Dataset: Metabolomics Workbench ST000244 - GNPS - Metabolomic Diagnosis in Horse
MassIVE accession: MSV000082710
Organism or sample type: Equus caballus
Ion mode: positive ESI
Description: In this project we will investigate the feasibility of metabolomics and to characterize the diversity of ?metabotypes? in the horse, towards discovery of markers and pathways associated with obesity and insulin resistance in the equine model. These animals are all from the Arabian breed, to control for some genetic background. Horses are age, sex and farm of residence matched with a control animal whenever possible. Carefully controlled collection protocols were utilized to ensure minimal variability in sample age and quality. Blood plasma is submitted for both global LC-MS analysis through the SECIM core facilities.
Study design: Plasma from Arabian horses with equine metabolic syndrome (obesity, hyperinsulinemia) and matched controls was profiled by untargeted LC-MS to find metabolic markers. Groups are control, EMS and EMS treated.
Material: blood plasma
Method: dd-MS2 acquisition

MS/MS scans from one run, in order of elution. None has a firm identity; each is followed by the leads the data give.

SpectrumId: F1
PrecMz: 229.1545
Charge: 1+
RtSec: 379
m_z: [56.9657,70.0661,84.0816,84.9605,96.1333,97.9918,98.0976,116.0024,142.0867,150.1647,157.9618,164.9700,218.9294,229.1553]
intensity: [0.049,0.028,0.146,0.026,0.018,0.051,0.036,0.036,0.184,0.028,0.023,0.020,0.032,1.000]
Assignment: C11H21N2O3+; most likely C11H20N2O3 as [M+H]+. No structure assigned. Estimated probability 0.74.
Peak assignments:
  70.0661: C4H8N+
  84.0816: C5H10N+
  98.0976: C6H12N+
  142.0867: C7H12NO2+ (C4H9NO lost)
  229.1553: precursor

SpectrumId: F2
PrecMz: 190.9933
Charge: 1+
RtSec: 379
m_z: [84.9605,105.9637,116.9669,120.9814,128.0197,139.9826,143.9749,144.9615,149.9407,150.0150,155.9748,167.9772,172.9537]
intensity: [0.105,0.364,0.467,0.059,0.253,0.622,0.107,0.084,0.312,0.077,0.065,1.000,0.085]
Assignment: Reads as inorganic or metal-containing ion. Estimated probability 0.80.

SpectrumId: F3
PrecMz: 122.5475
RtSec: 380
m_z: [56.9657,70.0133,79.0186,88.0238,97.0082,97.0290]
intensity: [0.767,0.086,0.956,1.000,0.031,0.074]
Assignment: No confident formula. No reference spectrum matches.

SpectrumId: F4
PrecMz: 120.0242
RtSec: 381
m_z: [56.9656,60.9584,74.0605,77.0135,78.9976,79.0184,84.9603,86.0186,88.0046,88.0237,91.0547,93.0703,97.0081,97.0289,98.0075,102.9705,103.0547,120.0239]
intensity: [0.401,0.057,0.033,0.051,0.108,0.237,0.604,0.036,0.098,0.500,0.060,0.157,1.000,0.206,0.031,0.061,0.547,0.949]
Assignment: No confident formula. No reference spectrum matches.

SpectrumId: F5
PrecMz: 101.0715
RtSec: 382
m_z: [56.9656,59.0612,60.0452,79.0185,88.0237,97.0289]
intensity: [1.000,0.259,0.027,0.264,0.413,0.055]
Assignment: Ion formula probably C4H9N2O+. The call may need more than this one scan. Much of the strong signal is not assigned to this ion.

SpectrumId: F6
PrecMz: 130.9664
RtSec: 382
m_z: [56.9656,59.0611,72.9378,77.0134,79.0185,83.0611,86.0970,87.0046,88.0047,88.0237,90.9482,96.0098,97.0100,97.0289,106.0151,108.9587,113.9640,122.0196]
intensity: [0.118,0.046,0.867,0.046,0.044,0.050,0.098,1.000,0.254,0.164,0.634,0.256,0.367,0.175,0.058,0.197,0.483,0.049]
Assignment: Reads as iron adduct ion (FeC2H5NO2+). Estimated probability 0.97.

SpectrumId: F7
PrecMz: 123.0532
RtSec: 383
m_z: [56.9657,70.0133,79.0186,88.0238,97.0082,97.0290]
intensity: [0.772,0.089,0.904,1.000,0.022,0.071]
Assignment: No confident formula. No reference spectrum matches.

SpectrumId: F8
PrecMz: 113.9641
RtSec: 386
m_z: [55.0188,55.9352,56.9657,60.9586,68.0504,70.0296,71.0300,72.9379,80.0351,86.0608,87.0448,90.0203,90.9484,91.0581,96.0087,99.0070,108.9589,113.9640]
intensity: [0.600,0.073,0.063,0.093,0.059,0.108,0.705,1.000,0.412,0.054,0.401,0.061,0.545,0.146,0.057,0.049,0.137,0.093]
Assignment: Reads as iron adduct ion (FeC2H4NO+). A better scan would help confirm this. Estimated probability 0.95.

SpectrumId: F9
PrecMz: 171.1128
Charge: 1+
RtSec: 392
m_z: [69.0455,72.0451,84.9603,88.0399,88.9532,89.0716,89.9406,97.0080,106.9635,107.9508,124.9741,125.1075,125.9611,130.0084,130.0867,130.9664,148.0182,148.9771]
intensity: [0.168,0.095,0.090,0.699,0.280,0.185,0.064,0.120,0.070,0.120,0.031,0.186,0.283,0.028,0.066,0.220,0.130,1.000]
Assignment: Ion formula C8H15N2O2+; adduct and structure open. Much of the strong signal is not assigned to this ion.

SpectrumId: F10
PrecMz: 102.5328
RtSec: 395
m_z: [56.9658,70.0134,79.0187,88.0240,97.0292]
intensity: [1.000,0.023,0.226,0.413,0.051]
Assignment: No confident formula. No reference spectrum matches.

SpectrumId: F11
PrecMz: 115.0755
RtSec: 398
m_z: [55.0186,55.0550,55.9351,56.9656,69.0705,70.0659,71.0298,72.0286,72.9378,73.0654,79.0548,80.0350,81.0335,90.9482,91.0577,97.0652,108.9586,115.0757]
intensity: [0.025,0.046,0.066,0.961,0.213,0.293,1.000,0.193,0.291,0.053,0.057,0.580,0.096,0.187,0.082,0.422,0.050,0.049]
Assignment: Precursor loses H2O to 97.0652, CH2O2 to 69.0705. By mass alone: 73.0654 C4H9O+, 70.0659 C4H8N+, 69.0705 C5H9+. No confident formula. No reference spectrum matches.

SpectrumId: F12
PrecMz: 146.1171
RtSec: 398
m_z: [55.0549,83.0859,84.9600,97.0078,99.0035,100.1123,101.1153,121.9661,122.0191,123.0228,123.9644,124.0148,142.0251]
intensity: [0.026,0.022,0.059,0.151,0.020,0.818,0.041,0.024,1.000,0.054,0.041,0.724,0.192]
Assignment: Ion formula C7H16NO2+; adduct and structure open. A better scan would help confirm this. Much of the strong signal is not assigned to this ion.

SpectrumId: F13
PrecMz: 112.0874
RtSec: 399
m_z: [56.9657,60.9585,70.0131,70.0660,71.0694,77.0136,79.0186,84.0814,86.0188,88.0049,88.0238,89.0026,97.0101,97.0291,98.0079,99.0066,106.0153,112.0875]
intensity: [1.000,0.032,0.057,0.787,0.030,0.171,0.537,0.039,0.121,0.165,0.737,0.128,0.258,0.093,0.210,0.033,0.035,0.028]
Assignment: Ion formula probably C5H10N3+. The call may need more than this one scan. Much of the strong signal is not assigned to this ion.

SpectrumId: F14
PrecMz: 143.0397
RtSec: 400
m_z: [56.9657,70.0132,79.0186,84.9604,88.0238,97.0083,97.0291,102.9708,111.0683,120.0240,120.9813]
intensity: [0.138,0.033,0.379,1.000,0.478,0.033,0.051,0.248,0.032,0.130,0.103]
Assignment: No confident formula. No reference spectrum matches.

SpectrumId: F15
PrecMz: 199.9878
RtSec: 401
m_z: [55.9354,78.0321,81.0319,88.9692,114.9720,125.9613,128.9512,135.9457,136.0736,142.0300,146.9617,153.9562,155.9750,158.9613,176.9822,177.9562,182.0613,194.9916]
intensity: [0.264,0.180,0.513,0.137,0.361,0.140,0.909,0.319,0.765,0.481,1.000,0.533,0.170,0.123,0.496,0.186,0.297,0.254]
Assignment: Reads as inorganic or metal-containing ion. Estimated probability 0.80.

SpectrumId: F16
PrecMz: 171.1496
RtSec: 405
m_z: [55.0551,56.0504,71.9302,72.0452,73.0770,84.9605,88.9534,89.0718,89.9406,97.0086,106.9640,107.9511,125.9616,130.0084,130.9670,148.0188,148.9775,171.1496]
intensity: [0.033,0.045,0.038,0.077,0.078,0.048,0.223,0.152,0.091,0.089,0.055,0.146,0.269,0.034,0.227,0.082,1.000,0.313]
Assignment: Ion formula probably C9H19N2O+. Much of the strong signal is not assigned to this ion.

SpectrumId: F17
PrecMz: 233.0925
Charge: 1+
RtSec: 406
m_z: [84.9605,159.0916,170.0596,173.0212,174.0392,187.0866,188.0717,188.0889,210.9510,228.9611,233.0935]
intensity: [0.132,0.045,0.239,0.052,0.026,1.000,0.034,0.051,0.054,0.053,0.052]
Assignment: C12H13N2O3+; most likely C12H12N2O3 as [M+H]+. No structure assigned. Estimated probability 0.86.
Chance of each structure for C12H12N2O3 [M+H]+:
  2-oxospiro[1H-indole-3,4'-pyrrolidine]-2'-carboxylic acid, O=C(O)C1CC2(CN1)C(=O)Nc1ccccc12, p=0.46
  O=C(O)C1CCC2Nc3ccccc3C(=O)N21, p=0.23
  something else, p=0.31
Peak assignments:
  159.0916: C10H11N2+ (C2H2O3 lost)
  170.0596: C11H8NO+ (CH5NO2 lost)
  187.0866: C11H11N2O+ (CH2O2 lost)
  233.0935: precursor

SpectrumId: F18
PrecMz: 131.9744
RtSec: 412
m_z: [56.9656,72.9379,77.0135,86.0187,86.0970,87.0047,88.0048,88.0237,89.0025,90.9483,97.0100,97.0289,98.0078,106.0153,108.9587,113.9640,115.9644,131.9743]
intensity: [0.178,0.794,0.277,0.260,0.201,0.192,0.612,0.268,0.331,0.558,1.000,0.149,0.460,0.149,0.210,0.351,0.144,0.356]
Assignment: Reads as iron adduct ion (FeC2H6NO2+). Estimated probability 0.97.

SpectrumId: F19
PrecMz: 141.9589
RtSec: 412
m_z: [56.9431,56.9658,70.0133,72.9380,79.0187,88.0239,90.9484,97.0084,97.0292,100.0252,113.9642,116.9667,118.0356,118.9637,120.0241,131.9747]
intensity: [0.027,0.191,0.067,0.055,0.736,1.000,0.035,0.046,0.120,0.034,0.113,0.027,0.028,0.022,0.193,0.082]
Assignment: Reads as inorganic or metal-containing ion. Estimated probability 0.80.

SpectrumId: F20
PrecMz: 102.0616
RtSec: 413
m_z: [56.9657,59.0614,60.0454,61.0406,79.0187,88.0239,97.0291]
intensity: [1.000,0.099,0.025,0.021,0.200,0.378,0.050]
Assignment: No confident formula. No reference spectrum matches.

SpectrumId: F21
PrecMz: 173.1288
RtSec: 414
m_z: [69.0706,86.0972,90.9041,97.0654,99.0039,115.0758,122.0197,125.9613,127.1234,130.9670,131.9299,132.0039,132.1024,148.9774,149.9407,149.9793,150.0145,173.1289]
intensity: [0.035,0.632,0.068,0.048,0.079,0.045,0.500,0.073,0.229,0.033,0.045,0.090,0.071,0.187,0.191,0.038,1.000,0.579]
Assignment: C8H17N2O2+; most likely C8H16N2O2 as [M+H]+. No structure assigned. Much of the strong signal is not assigned to this ion.

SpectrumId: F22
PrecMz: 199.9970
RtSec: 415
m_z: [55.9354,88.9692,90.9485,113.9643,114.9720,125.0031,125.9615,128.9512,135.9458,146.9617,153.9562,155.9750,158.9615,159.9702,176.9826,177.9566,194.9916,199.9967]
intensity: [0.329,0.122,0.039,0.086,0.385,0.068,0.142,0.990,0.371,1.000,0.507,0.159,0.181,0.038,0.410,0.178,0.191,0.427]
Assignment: Reads as inorganic or metal-containing ion. Estimated probability 0.80.

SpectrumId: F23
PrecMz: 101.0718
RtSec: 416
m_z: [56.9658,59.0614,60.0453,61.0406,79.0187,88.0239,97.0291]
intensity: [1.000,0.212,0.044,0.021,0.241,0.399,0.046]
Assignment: Precursor loses C2H2O to 59.0614. By mass alone: 59.0614 C2H7N2+. No confident formula. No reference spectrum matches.

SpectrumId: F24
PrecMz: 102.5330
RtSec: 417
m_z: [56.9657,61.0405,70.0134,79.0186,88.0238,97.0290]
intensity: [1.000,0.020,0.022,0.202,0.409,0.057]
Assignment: No confident formula. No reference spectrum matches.

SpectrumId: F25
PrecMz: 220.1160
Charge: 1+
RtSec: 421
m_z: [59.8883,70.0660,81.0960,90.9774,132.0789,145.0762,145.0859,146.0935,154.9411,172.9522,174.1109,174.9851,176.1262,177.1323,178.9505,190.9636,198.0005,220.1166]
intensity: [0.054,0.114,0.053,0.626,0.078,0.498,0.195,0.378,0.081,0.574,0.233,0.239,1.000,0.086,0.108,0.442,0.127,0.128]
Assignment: Precursor loses CO2 to 176.1262, CH2O2 to 174.1109. By mass alone: 70.0660 C4H8N+. No confident formula. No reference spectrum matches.
